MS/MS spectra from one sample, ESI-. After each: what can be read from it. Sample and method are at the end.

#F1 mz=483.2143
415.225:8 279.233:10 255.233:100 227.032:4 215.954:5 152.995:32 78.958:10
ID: Ion formula probably C22H37NaO8P-. This ion alone may not settle the call. The spectrum may be mixed. Retention time: 9.8 min. Energy setting: 40.

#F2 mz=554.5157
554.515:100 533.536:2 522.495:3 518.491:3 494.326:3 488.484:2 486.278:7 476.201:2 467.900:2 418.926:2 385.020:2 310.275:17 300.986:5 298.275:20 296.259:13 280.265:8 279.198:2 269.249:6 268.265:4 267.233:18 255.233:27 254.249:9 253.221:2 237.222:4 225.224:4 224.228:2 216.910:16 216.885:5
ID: Ion formula C34H68NO4-; adduct and structure open. A better scan would help confirm this. Retention time: 9.8 min. Energy setting: 40.

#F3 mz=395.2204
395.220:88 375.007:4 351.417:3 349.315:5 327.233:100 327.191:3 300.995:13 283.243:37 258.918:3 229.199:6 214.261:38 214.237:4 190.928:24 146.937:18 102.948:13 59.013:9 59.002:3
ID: Ion formula probably C23H32NaO4-. This ion alone may not settle the call. Retention time: 9.8 min. Energy setting: 40.

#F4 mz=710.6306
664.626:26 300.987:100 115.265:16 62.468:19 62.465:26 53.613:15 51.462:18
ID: Ion formula probably C43H84NO6-. This ion alone may not settle the call. Much of the strong signal is not assigned to this ion. Retention time: 10.0 min. Energy setting: 40.

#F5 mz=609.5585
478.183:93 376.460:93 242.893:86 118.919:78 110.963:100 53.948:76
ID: Likely inorganic or metal-containing ion. Retention time: 10.0 min. Energy setting: 40.

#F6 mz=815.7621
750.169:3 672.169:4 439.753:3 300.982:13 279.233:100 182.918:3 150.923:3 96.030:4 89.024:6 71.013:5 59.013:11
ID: No confident match or formula. Retention time: 10.0 min. Energy setting: 40.

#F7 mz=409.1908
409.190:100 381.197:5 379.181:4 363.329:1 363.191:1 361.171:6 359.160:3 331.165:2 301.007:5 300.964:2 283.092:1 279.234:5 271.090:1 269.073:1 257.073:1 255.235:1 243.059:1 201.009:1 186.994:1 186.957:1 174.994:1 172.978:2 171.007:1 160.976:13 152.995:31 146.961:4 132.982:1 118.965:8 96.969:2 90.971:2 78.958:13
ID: Candidate ion formulas, none certain: C18H35O6P2-, score 0.38. Retention time: 10.0 min. Energy setting: 40.

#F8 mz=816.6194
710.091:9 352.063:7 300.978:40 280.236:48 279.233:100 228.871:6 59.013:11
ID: Ion formula probably C45H86NO11-. This ion alone may not settle the call. The spectrum may be mixed. Retention time: 10.0 min. Energy setting: 40.

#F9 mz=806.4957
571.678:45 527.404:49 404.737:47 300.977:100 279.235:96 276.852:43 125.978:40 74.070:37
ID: Ion formula probably C42H74NNaO10P-. This ion alone may not settle the call. Retention time: 10.0 min. Energy setting: 40.

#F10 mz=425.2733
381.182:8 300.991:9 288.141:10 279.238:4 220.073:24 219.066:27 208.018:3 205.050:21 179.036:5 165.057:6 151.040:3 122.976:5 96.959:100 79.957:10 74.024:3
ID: Candidate ion formulas, none certain: C24H41O4S-, score 0.49. The spectrum may be mixed. Retention time: 10.0 min. Energy setting: 40.

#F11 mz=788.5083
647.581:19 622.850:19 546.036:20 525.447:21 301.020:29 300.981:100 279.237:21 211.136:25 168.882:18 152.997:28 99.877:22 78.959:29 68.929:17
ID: Ion formula probably C41H75NO11P-. Retention time: 10.0 min. Energy setting: 40.

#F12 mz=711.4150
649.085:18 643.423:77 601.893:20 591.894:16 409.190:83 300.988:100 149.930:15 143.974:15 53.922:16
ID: Candidate ion formulas, none certain: C38H65O8P2-, score 0.44. Retention time: 10.1 min. Energy setting: 40.

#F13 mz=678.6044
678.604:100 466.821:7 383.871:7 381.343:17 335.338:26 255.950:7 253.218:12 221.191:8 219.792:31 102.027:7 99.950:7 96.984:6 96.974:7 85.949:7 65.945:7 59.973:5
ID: Likely inorganic or metal-containing ion. Retention time: 10.1 min. Energy setting: 40.

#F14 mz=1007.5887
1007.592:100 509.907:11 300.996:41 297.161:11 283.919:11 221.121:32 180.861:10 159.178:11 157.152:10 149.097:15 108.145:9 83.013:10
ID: Unassigned. Retention time: 10.1 min. Energy setting: 40.

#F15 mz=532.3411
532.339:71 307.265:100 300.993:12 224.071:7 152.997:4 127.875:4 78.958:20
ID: Ion formula C27H51NO7P-; adduct and structure open. This ion alone may not settle the call. Retention time: 10.1 min. Energy setting: 40.

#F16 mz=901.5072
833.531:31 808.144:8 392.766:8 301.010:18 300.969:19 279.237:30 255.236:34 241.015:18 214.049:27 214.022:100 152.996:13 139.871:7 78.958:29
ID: Ion formula probably C44H79NaO15P-. This ion alone may not settle the call. Retention time: 10.2 min. Energy setting: 40.

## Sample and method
Sample origin: Triticum aestivum
Instrument: Thermo Q Exactive HF-X Orbitrap
Method: negative polarity, C18
Strain: Zhoumai 22
Material: grain
Extract: 80% methanol
Sample: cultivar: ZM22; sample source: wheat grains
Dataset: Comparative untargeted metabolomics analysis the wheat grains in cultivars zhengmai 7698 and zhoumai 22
